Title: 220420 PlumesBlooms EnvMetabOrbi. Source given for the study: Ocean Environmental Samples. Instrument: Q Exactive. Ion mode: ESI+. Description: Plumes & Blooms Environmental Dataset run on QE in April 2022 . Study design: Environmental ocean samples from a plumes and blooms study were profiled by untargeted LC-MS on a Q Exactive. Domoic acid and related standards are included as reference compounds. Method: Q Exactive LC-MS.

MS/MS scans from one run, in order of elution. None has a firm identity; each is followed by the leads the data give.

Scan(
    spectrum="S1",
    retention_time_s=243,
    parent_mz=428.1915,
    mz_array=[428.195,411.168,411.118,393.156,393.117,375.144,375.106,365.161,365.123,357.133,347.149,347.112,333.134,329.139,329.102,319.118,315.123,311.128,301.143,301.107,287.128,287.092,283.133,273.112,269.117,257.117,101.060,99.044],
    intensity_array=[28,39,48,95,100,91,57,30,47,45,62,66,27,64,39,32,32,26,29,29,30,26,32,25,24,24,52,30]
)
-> C20H30NO9+; most likely C20H26O9 as [M+NH4]+. No structure assigned.
Peaks:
  428.195: C20H30NO9+ precursor
  393.156: C20H25O8+ (loss of H2O + NH3)
  375.144: C20H23O7+ (loss of 2 H2O + NH3)
  365.123: C18H21O8+ (loss of C2H9NO)
  357.133: C20H21O6+ (loss of H9NO3)
  347.149: C19H23O6+ (loss of CH7NO3)
  347.112: C18H19O7+ (loss of C2H11NO2)
  333.134: C18H21O6+ (loss of C2H9NO3)
  329.139: C19H21O5+ (loss of CH9NO4)
  329.102: C18H17O6+ (loss of C2H13NO3)
  319.118: C17H19O6+
  315.123: C18H19O5+
  311.128: C19H19O4+
  301.143: C18H21O4+
  301.107: C17H17O5+
  287.128: C17H19O4+
  283.133: C18H19O3+
  269.117: C17H17O3+
  101.060: C5H9O2+
  99.044: C5H7O2+

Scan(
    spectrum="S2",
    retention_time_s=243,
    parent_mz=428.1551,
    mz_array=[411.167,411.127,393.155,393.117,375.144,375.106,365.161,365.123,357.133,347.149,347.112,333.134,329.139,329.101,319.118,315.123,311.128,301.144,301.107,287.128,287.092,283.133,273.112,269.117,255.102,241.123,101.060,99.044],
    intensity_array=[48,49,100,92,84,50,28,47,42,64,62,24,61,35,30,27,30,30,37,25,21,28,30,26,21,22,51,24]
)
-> C19H26NO10+; most likely C19H22O10 as [M+NH4]+. No structure assigned.
Peaks:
  393.117: C19H21O9+ (loss of H2O + NH3)
  365.123: C18H21O8+ (loss of CH5NO2)
  347.112: C18H19O7+ (loss of CH7NO3)
  333.134: C18H21O6+ (loss of CH5NO4)
  329.101: C18H17O6+ (loss of CH9NO4)
  319.118: C17H19O6+
  315.123: C18H19O5+
  301.144: C18H21O4+
  301.107: C17H17O5+
  287.128: C17H19O4+
  287.092: C16H15O5+
  283.133: C18H19O3+
  273.112: C16H17O4+
  269.117: C17H17O3+
  255.102: C16H15O3+
  241.123: C16H17O2+
  101.060: C5H9O2+
  99.044: C5H7O2+

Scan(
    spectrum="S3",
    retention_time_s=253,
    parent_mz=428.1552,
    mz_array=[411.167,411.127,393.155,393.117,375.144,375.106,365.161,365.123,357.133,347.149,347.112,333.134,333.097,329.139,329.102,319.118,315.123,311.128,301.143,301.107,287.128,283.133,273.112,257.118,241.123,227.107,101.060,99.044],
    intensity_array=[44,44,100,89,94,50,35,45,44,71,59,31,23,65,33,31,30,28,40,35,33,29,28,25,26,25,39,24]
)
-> C19H26NO10+; most likely C19H22O10 as [M+NH4]+. No structure assigned.
Peaks:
  393.117: C19H21O9+ (loss of H2O + NH3)
  365.123: C18H21O8+ (loss of CH5NO2)
  347.112: C18H19O7+ (loss of CH7NO3)
  333.134: C18H21O6+ (loss of CH5NO4)
  333.097: C17H17O7+ (loss of C2H9NO3)
  329.102: C18H17O6+ (loss of CH9NO4)
  319.118: C17H19O6+
  315.123: C18H19O5+
  301.143: C18H21O4+
  301.107: C17H17O5+
  287.128: C17H19O4+
  283.133: C18H19O3+
  273.112: C16H17O4+
  257.118: C16H17O3+
  241.123: C16H17O2+
  227.107: C15H15O2+
  101.060: C5H9O2+
  99.044: C5H7O2+

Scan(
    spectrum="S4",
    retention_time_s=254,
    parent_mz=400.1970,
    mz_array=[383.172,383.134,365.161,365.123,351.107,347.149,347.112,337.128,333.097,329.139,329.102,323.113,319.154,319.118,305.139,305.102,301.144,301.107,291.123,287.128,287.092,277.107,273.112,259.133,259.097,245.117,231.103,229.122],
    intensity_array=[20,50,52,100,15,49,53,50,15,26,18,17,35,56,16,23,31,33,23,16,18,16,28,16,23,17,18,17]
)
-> C19H30NO8+; most likely C19H26O8 as [M+NH4]+. No structure assigned.
Peaks:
  365.161: C19H25O7+ (loss of H2O + NH3)
  347.149: C19H23O6+ (loss of 2 H2O + NH3)
  337.128: C17H21O7+ (loss of C2H9NO)
  329.139: C19H21O5+ (loss of H9NO3)
  323.113: C16H19O7+ (loss of C3H11NO)
  319.154: C18H23O5+ (loss of CH7NO3)
  319.118: C17H19O6+ (loss of C2H11NO2)
  305.139: C17H21O5+ (loss of C2H9NO3)
  305.102: C16H17O6+ (loss of C3H13NO2)
  301.144: C18H21O4+ (loss of CH9NO4)
  301.107: C17H17O5+ (loss of C2H13NO3)
  291.123: C16H19O5+
  287.128: C17H19O4+
  287.092: C16H15O5+
  273.112: C16H17O4+
  259.133: C16H19O3+

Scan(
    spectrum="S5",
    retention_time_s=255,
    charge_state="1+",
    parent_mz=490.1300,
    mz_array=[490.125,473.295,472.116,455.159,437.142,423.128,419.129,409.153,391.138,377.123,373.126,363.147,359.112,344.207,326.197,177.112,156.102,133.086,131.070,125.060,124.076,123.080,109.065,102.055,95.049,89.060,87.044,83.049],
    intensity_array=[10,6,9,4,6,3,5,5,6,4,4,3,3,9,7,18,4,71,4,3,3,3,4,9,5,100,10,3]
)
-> Small ions: 133.086 C6H13O3+, 102.055 C4H8NO2+, 89.060 C4H9O2+, 87.044 C4H7O2+. Formula candidates: C25H25NNaO6S+ (79% of fragment height). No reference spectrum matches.

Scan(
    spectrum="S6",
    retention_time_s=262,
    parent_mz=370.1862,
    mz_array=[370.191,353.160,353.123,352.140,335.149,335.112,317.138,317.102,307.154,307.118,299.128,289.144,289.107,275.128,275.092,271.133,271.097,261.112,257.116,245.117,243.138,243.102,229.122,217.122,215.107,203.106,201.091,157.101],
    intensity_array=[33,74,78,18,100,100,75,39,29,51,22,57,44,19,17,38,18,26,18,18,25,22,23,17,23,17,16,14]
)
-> C18H28NO7+; most likely C18H24O7 as [M+NH4]+. No structure assigned.
Peaks:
  353.160: C18H25O7+ (loss of NH3)
  335.149: C18H23O6+ (loss of H2O + NH3)
  317.138: C18H21O5+ (loss of 2 H2O + NH3)
  307.154: C17H23O5+ (loss of CH5NO2)
  307.118: C16H19O6+ (loss of C2H9NO)
  299.128: C18H19O4+ (loss of H9NO3)
  289.144: C17H21O4+ (loss of CH7NO3)
  289.107: C16H17O5+ (loss of C2H11NO2)
  275.128: C16H19O4+ (loss of C2H9NO3)
  275.092: C15H15O5+ (loss of C3H13NO2)
  271.133: C17H19O3+ (loss of CH9NO4)
  271.097: C16H15O4+ (loss of C2H13NO3)
  261.112: C15H17O4+
  245.117: C15H17O3+
  243.138: C16H19O2+
  243.102: C15H15O3+
  229.122: C15H17O2+
  217.122: C14H17O2+
  203.106: C13H15O2+
  201.091: C13H13O2+
  157.101: C12H13+

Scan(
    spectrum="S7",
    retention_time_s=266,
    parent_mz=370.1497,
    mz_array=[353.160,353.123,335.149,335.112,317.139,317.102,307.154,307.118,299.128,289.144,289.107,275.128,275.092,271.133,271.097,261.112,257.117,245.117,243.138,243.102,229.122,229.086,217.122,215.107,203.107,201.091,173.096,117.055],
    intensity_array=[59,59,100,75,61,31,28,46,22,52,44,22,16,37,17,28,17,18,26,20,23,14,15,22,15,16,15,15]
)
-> C17H24NO8+; most likely C17H20O8 as [M+NH4]+. No structure assigned.
Peaks:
  353.123: C17H21O8+ (loss of NH3)
  335.112: C17H19O7+ (loss of H2O + NH3)
  317.102: C17H17O6+ (loss of 2 H2O + NH3)
  307.118: C16H19O6+ (loss of CH5NO2)
  289.107: C16H17O5+ (loss of CH7NO3)
  275.128: C16H19O4+ (loss of CH5NO4)
  275.092: C15H15O5+ (loss of C2H9NO3)
  271.097: C16H15O4+ (loss of CH9NO4)
  261.112: C15H17O4+
  257.117: C16H17O3+
  245.117: C15H17O3+
  243.138: C16H19O2+
  243.102: C15H15O3+
  229.122: C15H17O2+
  229.086: C14H13O3+
  217.122: C14H17O2+
  215.107: C14H15O2+
  203.107: C13H15O2+
  201.091: C13H13O2+
  173.096: C12H13O+
  117.055: C5H9O3+

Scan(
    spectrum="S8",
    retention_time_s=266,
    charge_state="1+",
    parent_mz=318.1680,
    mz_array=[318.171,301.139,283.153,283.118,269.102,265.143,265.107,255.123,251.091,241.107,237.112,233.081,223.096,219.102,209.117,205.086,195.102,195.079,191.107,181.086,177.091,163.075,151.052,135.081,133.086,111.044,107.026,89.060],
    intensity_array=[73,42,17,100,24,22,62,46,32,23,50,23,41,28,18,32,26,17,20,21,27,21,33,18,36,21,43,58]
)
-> Reads as calcium adduct ion (CaC10H29N3O4Na+).

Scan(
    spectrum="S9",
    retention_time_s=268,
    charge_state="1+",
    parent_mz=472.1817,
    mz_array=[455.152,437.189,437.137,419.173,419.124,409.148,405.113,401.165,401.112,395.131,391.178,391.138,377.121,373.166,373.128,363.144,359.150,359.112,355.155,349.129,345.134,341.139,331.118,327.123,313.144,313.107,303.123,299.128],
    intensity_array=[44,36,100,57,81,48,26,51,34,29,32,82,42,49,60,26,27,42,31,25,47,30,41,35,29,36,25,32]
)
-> Ion formula C21H30NO11+; adduct and structure open.
Peaks:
  391.138: C20H23O8+ (loss of CH7NO3)
  373.128: C20H21O7+ (loss of CH9NO4)
  363.144: C19H23O7+
  359.150: C20H23O6+
  359.112: C19H19O7+
  349.129: C18H21O7+
  345.134: C19H21O6+
  341.139: C20H21O5+
  331.118: C18H19O6+
  327.123: C19H19O5+
  313.144: C19H21O4+
  313.107: C18H17O5+
  303.123: C17H19O5+
  299.128: C18H19O4+

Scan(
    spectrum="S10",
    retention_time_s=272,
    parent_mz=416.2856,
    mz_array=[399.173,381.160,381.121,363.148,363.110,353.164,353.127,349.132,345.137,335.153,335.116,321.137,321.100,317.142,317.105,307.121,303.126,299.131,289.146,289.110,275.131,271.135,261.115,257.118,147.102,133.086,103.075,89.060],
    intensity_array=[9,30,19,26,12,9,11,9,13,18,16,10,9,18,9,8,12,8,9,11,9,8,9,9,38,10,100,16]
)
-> Tentatively COCCOCCOCCOCCOCCOCCOCCOCCOC or a related isomer (C18H38O9, [M+NH4]+). Much of the strong signal is not assigned to this ion.

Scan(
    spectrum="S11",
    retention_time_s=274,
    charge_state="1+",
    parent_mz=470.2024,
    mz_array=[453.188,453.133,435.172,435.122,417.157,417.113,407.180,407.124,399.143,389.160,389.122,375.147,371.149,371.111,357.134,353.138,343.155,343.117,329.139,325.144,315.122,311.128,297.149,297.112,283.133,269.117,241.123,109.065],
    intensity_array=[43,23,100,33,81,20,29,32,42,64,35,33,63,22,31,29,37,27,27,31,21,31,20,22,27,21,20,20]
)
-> C22H32NO10+; most likely C22H28O10 as [M+NH4]+. No structure assigned.

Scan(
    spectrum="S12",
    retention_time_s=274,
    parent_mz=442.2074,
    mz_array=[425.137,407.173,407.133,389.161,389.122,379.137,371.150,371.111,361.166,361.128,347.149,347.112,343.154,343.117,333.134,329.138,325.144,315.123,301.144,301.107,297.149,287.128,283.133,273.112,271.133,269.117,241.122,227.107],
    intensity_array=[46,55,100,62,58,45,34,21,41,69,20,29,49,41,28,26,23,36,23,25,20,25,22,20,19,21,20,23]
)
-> C21H32NO9+; most likely C21H28O9 as [M+NH4]+. No structure assigned.
Peaks:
  389.161: C21H25O7+ (loss of 2 H2O + NH3)
  371.150: C21H23O6+ (loss of H9NO3)
  361.166: C20H25O6+ (loss of CH7NO3)
  361.128: C19H21O7+ (loss of C2H11NO2)
  347.149: C19H23O6+ (loss of C2H9NO3)
  347.112: C18H19O7+ (loss of C3H13NO2)
  343.154: C20H23O5+ (loss of CH9NO4)
  343.117: C19H19O6+ (loss of C2H13NO3)
  333.134: C18H21O6+
  329.138: C19H21O5+
  325.144: C20H21O4+
  315.123: C18H19O5+
  301.144: C18H21O4+
  297.149: C19H21O3+
  283.133: C18H19O3+
  241.122: C16H17O2+
  227.107: C15H15O2+

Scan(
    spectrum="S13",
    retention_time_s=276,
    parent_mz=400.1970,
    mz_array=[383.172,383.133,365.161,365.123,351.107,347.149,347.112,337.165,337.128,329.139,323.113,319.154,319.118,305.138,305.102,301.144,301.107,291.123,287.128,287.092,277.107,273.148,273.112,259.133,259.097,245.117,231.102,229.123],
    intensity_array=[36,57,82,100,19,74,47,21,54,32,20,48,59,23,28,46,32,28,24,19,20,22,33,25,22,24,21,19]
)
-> C19H30NO8+; most likely C19H26O8 as [M+NH4]+. No structure assigned.
Peaks:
  365.161: C19H25O7+ (loss of H2O + NH3)
  347.149: C19H23O6+ (loss of 2 H2O + NH3)
  337.165: C18H25O6+ (loss of CH5NO2)
  337.128: C17H21O7+ (loss of C2H9NO)
  329.139: C19H21O5+ (loss of H9NO3)
  323.113: C16H19O7+ (loss of C3H11NO)
  319.154: C18H23O5+ (loss of CH7NO3)
  319.118: C17H19O6+ (loss of C2H11NO2)
  305.138: C17H21O5+ (loss of C2H9NO3)
  305.102: C16H17O6+ (loss of C3H13NO2)
  301.144: C18H21O4+ (loss of CH9NO4)
  301.107: C17H17O5+ (loss of C2H13NO3)
  291.123: C16H19O5+
  287.128: C17H19O4+
  287.092: C16H15O5+
  273.148: C17H21O3+
  273.112: C16H17O4+
  259.133: C16H19O3+

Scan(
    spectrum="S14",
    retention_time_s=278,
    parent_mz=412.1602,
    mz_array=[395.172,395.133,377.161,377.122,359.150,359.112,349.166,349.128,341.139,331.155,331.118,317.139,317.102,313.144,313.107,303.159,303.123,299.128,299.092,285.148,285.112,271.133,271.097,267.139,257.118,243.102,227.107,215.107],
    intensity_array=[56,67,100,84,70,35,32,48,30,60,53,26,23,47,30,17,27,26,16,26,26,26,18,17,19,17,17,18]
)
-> C19H26NO9+; most likely C19H22O9 as [M+NH4]+. No structure assigned.
Peaks:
  395.133: C19H23O9+ (loss of NH3)
  377.122: C19H21O8+ (loss of H2O + NH3)
  359.112: C19H19O7+ (loss of 2 H2O + NH3)
  349.128: C18H21O7+ (loss of CH5NO2)
  331.118: C18H19O6+ (loss of CH7NO3)
  317.139: C18H21O5+ (loss of CH5NO4)
  317.102: C17H17O6+ (loss of C2H9NO3)
  313.107: C18H17O5+ (loss of CH9NO4)
  303.159: C18H23O4+
  303.123: C17H19O5+
  299.128: C18H19O4+
  299.092: C17H15O5+
  285.148: C18H21O3+
  285.112: C17H17O4+
  271.133: C17H19O3+
  271.097: C16H15O4+
  267.139: C18H19O2+
  257.118: C16H17O3+
  243.102: C15H15O3+
  227.107: C15H15O2+
  215.107: C14H15O2+

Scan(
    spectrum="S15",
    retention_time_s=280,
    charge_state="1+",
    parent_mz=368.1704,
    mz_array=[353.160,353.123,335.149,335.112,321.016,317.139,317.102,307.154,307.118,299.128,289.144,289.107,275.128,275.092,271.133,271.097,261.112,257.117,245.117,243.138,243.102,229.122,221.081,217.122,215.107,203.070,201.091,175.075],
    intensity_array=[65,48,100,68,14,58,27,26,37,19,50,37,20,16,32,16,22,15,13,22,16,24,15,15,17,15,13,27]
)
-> Best ion formula, uncertain: C18H26NO7+.
Peaks:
  307.154: C17H23O5+ (loss of CH3NO2)
  307.118: C16H19O6+ (loss of C2H7NO)
  289.144: C17H21O4+ (loss of CH5NO3)
  289.107: C16H17O5+ (loss of C2H9NO2)
  275.128: C16H19O4+ (loss of C2H7NO3)
  275.092: C15H15O5+ (loss of C3H11NO2)
  271.133: C17H19O3+ (loss of CH7NO4)
  271.097: C16H15O4+ (loss of C2H11NO3)
  261.112: C15H17O4+
  257.117: C16H17O3+
  245.117: C15H17O3+
  243.138: C16H19O2+
  243.102: C15H15O3+
  229.122: C15H17O2+
  221.081: C12H13O4+
  217.122: C14H17O2+
  215.107: C14H15O2+
  203.070: C12H11O3+
  201.091: C13H13O2+
  175.075: C11H11O2+

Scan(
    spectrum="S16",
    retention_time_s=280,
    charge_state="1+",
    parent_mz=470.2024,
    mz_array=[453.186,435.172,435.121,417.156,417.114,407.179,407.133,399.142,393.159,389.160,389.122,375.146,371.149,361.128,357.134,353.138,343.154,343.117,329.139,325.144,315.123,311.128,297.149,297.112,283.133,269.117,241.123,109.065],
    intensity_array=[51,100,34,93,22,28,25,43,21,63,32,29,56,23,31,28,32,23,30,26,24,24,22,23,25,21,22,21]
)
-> Ion formula C22H32NO10+; adduct and structure open.
Peaks:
  417.156: C22H25O8+ (loss of 2 H2O + NH3)
  407.179: C17H29NO10+•
  407.133: C20H23O9+ (loss of C2H9NO)
  389.160: C21H25O7+ (loss of CH7NO3)
  371.149: C21H23O6+ (loss of CH9NO4)
  361.128: C19H21O7+
  357.134: C20H21O6+
  353.138: C21H21O5+
  343.154: C20H23O5+
  343.117: C19H19O6+
  329.139: C19H21O5+
  325.144: C20H21O4+
  311.128: C19H19O4+
  297.149: C19H21O3+
  241.123: C16H17O2+
  109.065: C7H9O+

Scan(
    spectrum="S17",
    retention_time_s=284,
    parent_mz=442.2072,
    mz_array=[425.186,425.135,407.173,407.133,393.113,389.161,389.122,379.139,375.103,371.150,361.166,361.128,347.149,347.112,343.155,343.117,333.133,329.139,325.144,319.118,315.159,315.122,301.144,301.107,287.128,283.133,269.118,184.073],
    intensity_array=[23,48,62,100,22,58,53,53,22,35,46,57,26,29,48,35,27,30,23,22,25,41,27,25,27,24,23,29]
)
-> C21H32NO9+; most likely C21H28O9 as [M+NH4]+. No structure assigned.
Peaks:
  389.161: C21H25O7+ (loss of 2 H2O + NH3)
  379.139: C19H23O8+ (loss of C2H9NO)
  371.150: C21H23O6+ (loss of H9NO3)
  361.166: C20H25O6+ (loss of CH7NO3)
  361.128: C19H21O7+ (loss of C2H11NO2)
  347.149: C19H23O6+ (loss of C2H9NO3)
  347.112: C18H19O7+ (loss of C3H13NO2)
  343.155: C20H23O5+ (loss of CH9NO4)
  343.117: C19H19O6+ (loss of C2H13NO3)
  333.133: C18H21O6+
  329.139: C19H21O5+
  325.144: C20H21O4+
  315.159: C19H23O4+
  315.122: C18H19O5+
  301.144: C18H21O4+
  283.133: C18H19O3+
  184.073: C9H12O4+•

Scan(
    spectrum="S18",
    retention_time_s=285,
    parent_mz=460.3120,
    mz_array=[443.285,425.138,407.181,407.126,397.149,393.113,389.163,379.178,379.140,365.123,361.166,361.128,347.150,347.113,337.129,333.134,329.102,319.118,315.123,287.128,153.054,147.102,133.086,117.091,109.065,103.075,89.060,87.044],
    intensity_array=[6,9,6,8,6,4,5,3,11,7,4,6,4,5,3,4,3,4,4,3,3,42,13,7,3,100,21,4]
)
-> Tentatively COCCOCCOCCOCCOCCOCCOCCOCCOCCOC or a related isomer (C20H42O10, [M+NH4]+). Likely class: Organooxygen compounds.
Peaks:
  443.285: C20H43O10+ (loss of NH3)
  147.102: C7H15O3+
  133.086: C6H13O3+
  117.091: C6H13O2+
  103.075: C5H11O2+
  89.060: C4H9O2+
  87.044: C4H7O2+
Candidates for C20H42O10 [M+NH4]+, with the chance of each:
  COCCOCCOCCOCCOCCOCCOCCOCCOCCOC 0.27
  not listed 0.73

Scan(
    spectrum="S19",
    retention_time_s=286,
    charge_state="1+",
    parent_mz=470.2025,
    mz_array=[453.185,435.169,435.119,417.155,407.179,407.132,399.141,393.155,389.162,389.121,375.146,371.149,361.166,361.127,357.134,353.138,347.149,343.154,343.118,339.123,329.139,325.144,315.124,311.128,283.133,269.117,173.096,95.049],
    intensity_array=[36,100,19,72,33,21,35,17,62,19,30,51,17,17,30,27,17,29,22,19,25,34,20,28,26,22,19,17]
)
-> Ion formula C22H32NO10+; adduct and structure open.
Peaks:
  417.155: C22H25O8+ (loss of 2 H2O + NH3)
  407.179: C17H29NO10+•
  393.155: C20H25O8+ (loss of C2H7NO2)
  371.149: C21H23O6+ (loss of CH9NO4)
  357.134: C20H21O6+
  353.138: C21H21O5+
  347.149: C19H23O6+
  343.154: C20H23O5+
  343.118: C19H19O6+
  339.123: C20H19O5+
  329.139: C19H21O5+
  325.144: C20H21O4+
  311.128: C19H19O4+
  173.096: C12H13O+
  95.049: C6H7O+
